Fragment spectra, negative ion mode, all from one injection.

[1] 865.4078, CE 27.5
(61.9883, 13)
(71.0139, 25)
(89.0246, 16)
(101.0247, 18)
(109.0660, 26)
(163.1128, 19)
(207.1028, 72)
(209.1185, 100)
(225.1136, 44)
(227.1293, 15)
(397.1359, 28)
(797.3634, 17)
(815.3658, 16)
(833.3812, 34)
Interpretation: Losses from the precursor: CH4O to 833.3812. By mass alone: 109.0660 C7H9O-, 101.0247 C4H5O3-, 89.0246 C3H5O3-, 71.0139 C3H3O2-. Possible markers: 89.0246 (lactate).

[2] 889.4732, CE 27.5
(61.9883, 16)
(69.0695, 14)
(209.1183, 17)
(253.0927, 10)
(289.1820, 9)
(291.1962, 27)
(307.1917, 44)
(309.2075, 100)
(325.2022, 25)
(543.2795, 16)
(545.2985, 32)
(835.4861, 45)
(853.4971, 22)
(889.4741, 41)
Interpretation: Losses from the precursor: HCl to 853.4971.

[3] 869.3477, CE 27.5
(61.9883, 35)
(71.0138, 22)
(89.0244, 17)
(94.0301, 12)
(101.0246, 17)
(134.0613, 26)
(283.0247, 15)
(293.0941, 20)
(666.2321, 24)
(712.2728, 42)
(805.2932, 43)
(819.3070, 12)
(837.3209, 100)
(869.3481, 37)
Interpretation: Losses from the precursor: CH4O to 837.3209. By mass alone: 101.0246 C4H5O3-, 94.0301 C5H4NO-, 89.0244 C3H5O3-, 71.0138 C3H3O2-. Possible markers: 89.0244 (lactate).

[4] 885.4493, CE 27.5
(61.9883, 3)
(71.0139, 11) C3H3O2-
(85.0296, 4) C4H5O2-
(89.0246, 3)
(96.9603, 10)
(101.0246, 5) C4H5O3-
(113.0248, 3)
(581.3737, 2)
(601.3773, 4)
(619.3919, 7) C28H59O14-
(637.3936, 12) C35H57O10-
(661.3890, 2)
(679.4068, 100) C37H59O11-
(680.4117, 5)
Interpretation: Ion formula probably C44H69O18-.

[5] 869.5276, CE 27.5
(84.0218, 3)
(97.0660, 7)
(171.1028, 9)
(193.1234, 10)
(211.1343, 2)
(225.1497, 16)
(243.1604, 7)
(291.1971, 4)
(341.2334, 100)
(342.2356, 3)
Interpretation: By mass alone: 171.1028 C9H15O3-, 97.0660 C6H9O-.

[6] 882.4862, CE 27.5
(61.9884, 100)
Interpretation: Ion formula probably C45H72NO16-.

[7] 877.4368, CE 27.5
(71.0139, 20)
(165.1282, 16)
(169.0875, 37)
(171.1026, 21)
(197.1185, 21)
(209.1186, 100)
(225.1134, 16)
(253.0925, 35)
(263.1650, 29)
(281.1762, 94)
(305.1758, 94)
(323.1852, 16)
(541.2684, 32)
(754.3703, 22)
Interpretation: By mass alone: 71.0139 C3H3O2-.

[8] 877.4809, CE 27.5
(61.9883, 3)
(69.0346, 4) C4H5O-
(71.0138, 14) C3H3O2-
(87.0085, 3) C3H3O3-
(89.0244, 9) C3H5O3-
(101.0244, 9) C4H5O3-
(113.0249, 5) C5H5O3-
(119.0349, 3) C4H7O4-
(161.0968, 2) C11H13O-
(179.1080, 3) C11H15O2-
(197.1185, 35) C11H17O3-
(255.2331, 43) C16H31O2-
(397.1337, 4)
(877.4816, 100) C43H73O18- precursor
Interpretation: Ion formula probably C43H73O18-.

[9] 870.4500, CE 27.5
(71.0139, 36) C3H3O2-
(73.0295, 12) C3H5O2-
(83.0139, 7) C4H3O2-
(85.0296, 17) C4H5O2-
(89.0246, 10) C3H5O3-
(101.0246, 30) C4H5O3-
(113.0247, 14) C5H5O3-
(461.3281, 9) C28H45O5-
(623.3779, 6) C34H55O10-
(665.3909, 23) C36H57O11-
(767.4216, 14) C40H63O14-
(785.4353, 7) C40H65O15-
(827.4448, 100) C42H67O16-
(828.4454, 7)
Interpretation: Ion formula probably C43H68NO17-.

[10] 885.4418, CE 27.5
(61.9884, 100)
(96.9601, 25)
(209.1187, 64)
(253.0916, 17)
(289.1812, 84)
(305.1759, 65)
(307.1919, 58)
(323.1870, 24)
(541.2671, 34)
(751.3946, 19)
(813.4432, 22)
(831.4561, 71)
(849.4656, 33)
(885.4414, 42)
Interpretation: Losses from the precursor: HCl to 849.4656.

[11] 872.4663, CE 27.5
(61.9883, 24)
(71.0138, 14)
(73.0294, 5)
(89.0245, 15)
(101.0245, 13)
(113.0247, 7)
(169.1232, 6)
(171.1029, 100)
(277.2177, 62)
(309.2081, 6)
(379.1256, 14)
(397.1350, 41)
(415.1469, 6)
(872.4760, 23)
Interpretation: By mass alone: 171.1029 C9H15O3-, 113.0247 C5H5O3-, 101.0245 C4H5O3-, 89.0245 C3H5O3-, 71.0138 C3H3O2-. Possible markers: 89.0245 (lactate).

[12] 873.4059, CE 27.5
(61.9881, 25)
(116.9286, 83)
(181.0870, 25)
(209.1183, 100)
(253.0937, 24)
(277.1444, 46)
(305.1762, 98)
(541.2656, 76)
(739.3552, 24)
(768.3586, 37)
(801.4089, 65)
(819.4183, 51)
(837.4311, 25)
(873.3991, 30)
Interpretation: Losses from the precursor: HCl to 837.4311.

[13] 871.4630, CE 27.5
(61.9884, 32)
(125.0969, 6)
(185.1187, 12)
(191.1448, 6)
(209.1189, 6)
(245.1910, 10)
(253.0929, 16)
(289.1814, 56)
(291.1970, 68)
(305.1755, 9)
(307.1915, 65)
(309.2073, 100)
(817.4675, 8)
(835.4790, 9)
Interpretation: Unassigned.

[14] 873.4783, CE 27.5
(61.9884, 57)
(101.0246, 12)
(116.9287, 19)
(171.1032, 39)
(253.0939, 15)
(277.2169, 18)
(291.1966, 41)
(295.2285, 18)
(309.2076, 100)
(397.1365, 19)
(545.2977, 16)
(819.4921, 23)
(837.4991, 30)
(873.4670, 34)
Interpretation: By mass alone: 171.1032 C9H15O3-, 101.0246 C4H5O3-.

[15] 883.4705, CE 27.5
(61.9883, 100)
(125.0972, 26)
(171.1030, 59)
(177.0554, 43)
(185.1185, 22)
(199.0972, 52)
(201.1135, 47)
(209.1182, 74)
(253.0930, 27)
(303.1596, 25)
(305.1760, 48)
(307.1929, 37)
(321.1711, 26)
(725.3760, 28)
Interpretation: By mass alone: 171.1030 C9H15O3-, 125.0972 C8H13O-.

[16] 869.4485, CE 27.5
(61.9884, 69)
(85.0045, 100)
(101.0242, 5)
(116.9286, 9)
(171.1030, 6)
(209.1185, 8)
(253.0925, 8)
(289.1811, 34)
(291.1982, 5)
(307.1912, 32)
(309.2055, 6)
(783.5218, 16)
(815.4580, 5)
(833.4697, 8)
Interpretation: By mass alone: 171.1030 C9H15O3-, 101.0242 C4H5O3-.

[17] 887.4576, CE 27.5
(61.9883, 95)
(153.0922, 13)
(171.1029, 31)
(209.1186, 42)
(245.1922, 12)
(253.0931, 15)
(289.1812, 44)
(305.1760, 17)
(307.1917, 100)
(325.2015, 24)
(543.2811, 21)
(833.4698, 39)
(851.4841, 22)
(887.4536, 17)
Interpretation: Losses from the precursor: HCl to 851.4841. By mass alone: 171.1029 C9H15O3-.

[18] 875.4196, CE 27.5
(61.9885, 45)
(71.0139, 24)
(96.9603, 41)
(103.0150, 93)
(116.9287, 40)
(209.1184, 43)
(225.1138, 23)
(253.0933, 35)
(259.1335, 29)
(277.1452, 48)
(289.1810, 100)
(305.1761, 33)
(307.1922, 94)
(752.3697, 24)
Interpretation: By mass alone: 71.0139 C3H3O2-.

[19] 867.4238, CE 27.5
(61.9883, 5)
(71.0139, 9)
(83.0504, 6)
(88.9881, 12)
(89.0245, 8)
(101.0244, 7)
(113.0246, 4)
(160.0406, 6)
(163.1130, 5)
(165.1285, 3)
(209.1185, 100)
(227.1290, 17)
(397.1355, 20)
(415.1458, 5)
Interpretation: By mass alone: 101.0244 C4H5O3-, 89.0245 C3H5O3-, 83.0504 C5H7O-, 71.0139 C3H3O2-.

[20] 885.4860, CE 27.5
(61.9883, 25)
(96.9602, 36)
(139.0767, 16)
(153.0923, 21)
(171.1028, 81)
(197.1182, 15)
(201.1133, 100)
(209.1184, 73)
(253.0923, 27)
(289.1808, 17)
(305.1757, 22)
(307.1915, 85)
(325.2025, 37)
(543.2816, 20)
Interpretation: By mass alone: 171.1028 C9H15O3-.

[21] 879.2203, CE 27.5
(61.9883, 12)
(78.9592, 9)
(227.0353, 24) C13H7O4-
(255.0301, 70)
(256.0370, 7)
(283.0251, 67)
(284.0328, 30) C15H8O6-•
(285.0411, 15) C15H9O6-
(381.0611, 7) C20H13O8-
(543.0305, 5) C13H19O23-
(543.1145, 100) C26H23O13-
(544.1178, 5)
(699.1545, 11) C33H31O17-
(879.2155, 6) C39H43O23- precursor
Interpretation: Ion formula probably C39H43O23-.

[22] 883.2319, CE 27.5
(121.0298, 9) C7H5O2-
(151.0039, 4)
(183.0455, 7) C12H7O2-
(227.0349, 5) C13H7O4-
(255.0300, 62)
(283.0251, 100)
(284.0306, 7)
(285.0404, 12) C15H9O6-
(514.1093, 5)
(515.1202, 10) C25H23O12-
(531.1141, 14) C25H23O13-
(636.1490, 34) C32H28O14-•
(761.1920, 8) C35H37O19-
(883.2315, 16) C42H43O21- precursor
Interpretation: Ion C42H43O21-, likely [M-H-H2O]- of C42H46O22; structure open.
Chance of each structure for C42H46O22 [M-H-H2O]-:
- CC1OC(OC2C(Oc3c(-c4ccc(O)cc4)oc4cc(OC5OC(COC(=O)C=Cc6ccc(O)cc6)C(O)C(O)C5O)cc(O)c4c3=O)OC(CO)C(O)C2O)C(O)C(O)C1O 0.07
- CC1OC(Oc2c(-c3ccc(O)cc3)oc3cc(OC4OC(CO)C(O)C(O)C4O)cc(O)c3c2=O)C(OC2OC(COC(=O)C=Cc3ccc(O)cc3)C(O)C(O)C2O)C(O)C1O 0.04
- none of these 0.89

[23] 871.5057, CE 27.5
(61.9883, 19)
(103.0151, 100)
(155.1079, 13) C9H15O2-
(171.1028, 36) C9H15O3-
(185.1184, 26) C10H17O3-
(197.1184, 27) C11H17O3-
(209.1183, 44) C12H17O3-
(253.0928, 14) C9H17O8-
(291.1974, 15) C18H27O3-
(307.1915, 51) C18H27O4-
(309.2074, 31) C18H29O4-
(325.2028, 21) C18H29O5-
(327.2176, 58) C18H31O5-
(543.2852, 13)
Interpretation: Ion formula C45H75O16-; adduct and structure open.

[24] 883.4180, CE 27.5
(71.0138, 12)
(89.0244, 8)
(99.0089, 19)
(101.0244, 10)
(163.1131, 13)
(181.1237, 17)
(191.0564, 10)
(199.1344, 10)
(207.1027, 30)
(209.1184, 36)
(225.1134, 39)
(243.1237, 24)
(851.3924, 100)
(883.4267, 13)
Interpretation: Losses from the precursor: CH4O to 851.3924. By mass alone: 163.1131 C11H15O-, 101.0244 C4H5O3-, 99.0089 C4H3O3-, 89.0244 C3H5O3-, 71.0138 C3H3O2-.

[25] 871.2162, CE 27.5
(151.0037, 5)
(199.0402, 3)
(227.0350, 3)
(243.0300, 6) C13H7O5-
(255.0302, 7)
(271.0250, 74)
(272.0294, 2)
(299.0199, 100)
(300.0274, 39) C15H8O7-•
(301.0341, 5)
(462.0814, 13) C21H18O12-•
(709.1621, 61) C31H33O19-
(710.1699, 3)
(871.2136, 16) C37H43O24- precursor
Interpretation: Ion C37H43O24-, likely [M-H]- of C37H44O24; structure open.

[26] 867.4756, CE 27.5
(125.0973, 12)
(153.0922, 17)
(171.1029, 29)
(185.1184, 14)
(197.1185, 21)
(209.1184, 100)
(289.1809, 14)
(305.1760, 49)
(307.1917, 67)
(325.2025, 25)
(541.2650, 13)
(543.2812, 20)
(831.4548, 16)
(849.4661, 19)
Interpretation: Losses from the precursor: H2O to 849.4661, 2 H2O to 831.4548. By mass alone: 171.1029 C9H15O3-, 125.0973 C8H13O-.

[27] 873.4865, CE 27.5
(71.0139, 89) C3H3O2-
(73.0295, 25) C3H5O2-
(83.0141, 16) C4H3O2-
(85.0296, 50) C4H5O2-
(89.0245, 22) C3H5O3-
(99.0090, 15) C4H3O3-
(101.0246, 63) C4H5O3-
(113.0245, 38) C5H5O3-
(125.0247, 13) C6H5O3-
(161.0460, 17) C6H9O5-
(609.3984, 24)
(753.4433, 100) C40H65O13-
(771.4547, 50) C40H67O14-
(813.4657, 43) C42H69O15-
Interpretation: Ion C44H73O17-, likely [M+CH3COO]- of C42H70O15; structure open. Class: Steroids and steroid derivatives.

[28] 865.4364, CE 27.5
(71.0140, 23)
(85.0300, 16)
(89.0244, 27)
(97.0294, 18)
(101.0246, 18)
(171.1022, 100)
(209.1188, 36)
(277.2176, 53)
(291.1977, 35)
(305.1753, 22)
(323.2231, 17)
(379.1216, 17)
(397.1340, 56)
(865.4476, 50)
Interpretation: By mass alone: 101.0246 C4H5O3-, 89.0244 C3H5O3-, 85.0300 C4H5O2-, 71.0140 C3H3O2-. Possible markers: 89.0244 (lactate).

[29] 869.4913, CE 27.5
(71.0139, 9) C3H3O2-
(125.0972, 8) C8H13O-
(153.0923, 24) C9H13O2-
(171.1028, 43) C9H15O3-
(185.1184, 12) C10H17O3-
(197.1186, 13) C11H17O3-
(209.1184, 73) C12H17O3-
(253.0927, 9) C9H17O8-
(289.1812, 23) C18H25O3-
(307.1917, 100) C18H27O4-
(325.2022, 43) C18H29O5-
(543.2814, 28) C27H43O11-
(833.4683, 10) C45H69O14-
(851.4810, 11) C45H71O15-
Interpretation: Ion formula probably C45H73O16-.

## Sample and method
Study organism: Aconitum carmichaelii
Mass spectrometer: Q Exactive
Data set: Reference metabolome of Aconitum carmichaelii, several tissues, redundant spectra removed
